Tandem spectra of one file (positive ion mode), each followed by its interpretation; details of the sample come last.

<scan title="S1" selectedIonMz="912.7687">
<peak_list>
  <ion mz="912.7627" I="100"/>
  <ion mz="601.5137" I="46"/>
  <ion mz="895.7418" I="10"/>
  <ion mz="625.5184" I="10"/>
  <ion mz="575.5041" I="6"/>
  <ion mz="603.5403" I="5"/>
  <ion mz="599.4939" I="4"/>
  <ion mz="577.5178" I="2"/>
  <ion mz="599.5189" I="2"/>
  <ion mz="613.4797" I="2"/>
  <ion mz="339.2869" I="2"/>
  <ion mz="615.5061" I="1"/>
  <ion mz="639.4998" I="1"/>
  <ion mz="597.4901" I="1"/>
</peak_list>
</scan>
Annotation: The ion is C57H102NO7+. RT = 594 s

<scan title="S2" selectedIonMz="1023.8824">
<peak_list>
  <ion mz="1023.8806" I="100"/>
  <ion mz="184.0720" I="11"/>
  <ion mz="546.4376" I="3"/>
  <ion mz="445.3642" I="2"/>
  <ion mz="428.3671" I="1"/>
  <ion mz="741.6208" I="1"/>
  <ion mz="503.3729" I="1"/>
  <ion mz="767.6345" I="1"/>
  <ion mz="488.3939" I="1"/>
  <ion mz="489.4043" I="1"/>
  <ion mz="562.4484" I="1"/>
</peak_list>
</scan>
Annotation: C61H120N2O7P+; most likely C61H119N2O7P as [M+H]+. No structure assigned. (p = 0.71). RT = 585 s.
Possible structures for C61H119N2O7P [M+H]+ (probability): CCCCCCC=CCCCCCCCCCC(=O)OC(C=CCCCCCCCCCCC)C(COP(=O)([O-])OCC[N+](C)(C)C)NC(=O)CCCCCCCCCCCCCCCCCCCCC: 0.08; CCCCCCC=CCCCCCCCCCC(=O)OC(C=CCCCCCCCCCCCCC)C(COP(=O)([O-])OCC[N+](C)(C)C)NC(=O)CCCCCCCCCCCCCCCCCCC: 0.05; none of these: 0.87
Fragment ions: m/z 184.0720 C5H15NO4P+; m/z 767.6345 C46H88O6P+; m/z 1023.8806 C61H120N2O7P+ precursor

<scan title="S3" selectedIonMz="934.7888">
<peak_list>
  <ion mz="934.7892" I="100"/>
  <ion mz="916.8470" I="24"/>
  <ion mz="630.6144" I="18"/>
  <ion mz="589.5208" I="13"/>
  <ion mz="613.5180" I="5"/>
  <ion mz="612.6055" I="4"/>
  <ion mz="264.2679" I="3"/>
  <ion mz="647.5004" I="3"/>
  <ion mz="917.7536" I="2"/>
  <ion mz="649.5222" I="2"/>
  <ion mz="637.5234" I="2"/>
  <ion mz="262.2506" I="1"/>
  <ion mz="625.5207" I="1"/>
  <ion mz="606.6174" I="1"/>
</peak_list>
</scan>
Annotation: The ion is C60H104NO6+. Class: Glycerolipids. (p = 0.99). RT = 619 s.
Fragment ions: m/z 264.2679 C18H34N+; m/z 589.5208 C38H69O4+; m/z 606.6174 C40H80NO2+; m/z 612.6055 C42H78NO+; m/z 613.5180 C40H69O4+; m/z 625.5207 C41H69O4+; m/z 630.6144 C42H80NO2+; m/z 647.5004 C43H67O4+; m/z 649.5222 C43H69O4+; m/z 917.7536 C60H101O6+ loss of NH3; m/z 934.7892 C60H104NO6+ precursor

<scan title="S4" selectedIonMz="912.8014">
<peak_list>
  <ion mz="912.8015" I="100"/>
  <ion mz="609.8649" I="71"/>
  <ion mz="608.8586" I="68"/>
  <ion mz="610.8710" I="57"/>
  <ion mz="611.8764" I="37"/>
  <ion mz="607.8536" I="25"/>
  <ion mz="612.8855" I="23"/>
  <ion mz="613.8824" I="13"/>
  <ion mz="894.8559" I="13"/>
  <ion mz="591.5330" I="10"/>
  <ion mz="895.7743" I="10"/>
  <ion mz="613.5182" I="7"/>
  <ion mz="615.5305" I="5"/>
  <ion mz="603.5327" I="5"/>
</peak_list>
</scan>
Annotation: Tentative composition C58H106NO6+. Much of the strong signal is not assigned to this ion. RT = 629 s

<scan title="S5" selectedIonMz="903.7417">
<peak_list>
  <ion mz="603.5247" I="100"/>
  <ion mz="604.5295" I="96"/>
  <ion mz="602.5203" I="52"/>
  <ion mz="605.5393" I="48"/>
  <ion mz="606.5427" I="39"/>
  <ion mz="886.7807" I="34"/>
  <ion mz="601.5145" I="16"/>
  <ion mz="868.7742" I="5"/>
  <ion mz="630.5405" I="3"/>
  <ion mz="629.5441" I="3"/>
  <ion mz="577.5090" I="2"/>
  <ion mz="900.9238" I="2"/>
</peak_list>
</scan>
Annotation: The ion is C57H100NaO6+. This ion alone may not settle the call. RT = 629 s

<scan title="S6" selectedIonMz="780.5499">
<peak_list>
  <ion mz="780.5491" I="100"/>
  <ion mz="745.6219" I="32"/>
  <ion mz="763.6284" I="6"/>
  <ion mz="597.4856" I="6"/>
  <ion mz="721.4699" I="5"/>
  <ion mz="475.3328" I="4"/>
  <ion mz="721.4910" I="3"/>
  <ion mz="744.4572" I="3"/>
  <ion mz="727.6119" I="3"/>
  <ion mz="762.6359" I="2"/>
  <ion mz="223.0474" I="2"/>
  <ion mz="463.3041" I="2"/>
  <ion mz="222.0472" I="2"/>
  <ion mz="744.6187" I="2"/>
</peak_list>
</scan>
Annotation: Tentative composition C44H79NO8P+. A better scan would help confirm this. RT = 581 s

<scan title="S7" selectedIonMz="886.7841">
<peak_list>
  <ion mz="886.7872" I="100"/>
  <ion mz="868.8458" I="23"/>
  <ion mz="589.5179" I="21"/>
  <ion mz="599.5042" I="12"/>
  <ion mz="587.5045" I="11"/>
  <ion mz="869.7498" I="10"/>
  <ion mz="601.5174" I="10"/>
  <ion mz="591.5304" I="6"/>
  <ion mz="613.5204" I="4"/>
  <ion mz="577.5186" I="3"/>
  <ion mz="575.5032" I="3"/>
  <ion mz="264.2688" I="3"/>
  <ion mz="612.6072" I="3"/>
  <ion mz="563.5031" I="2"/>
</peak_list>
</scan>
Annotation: The ion is C56H104NO6+. Class: Glycerolipids. (p = 1.00). RT = 626 s.
Fragment ions: m/z 264.2688 C18H34N+; m/z 563.5031 C36H67O4+; m/z 575.5032 C37H67O4+; m/z 577.5186 C37H69O4+; m/z 587.5045 C38H67O4+; m/z 589.5179 C38H69O4+; m/z 591.5304 C38H71O4+; m/z 599.5042 C39H67O4+; m/z 601.5174 C39H69O4+; m/z 612.6072 C42H78NO+; m/z 613.5204 C40H69O4+; m/z 886.7872 C56H104NO6+ precursor

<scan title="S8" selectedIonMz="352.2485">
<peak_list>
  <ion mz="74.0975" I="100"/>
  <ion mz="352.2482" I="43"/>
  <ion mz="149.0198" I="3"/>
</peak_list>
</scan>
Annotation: The ion is C20H34NO4+. A better scan would help confirm this. RT = 593 s

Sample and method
Source: Mus musculus
Sample: strain: C57BL/6; time: 24 weeks of age; treatment: high-fat diet; material: plasma
Data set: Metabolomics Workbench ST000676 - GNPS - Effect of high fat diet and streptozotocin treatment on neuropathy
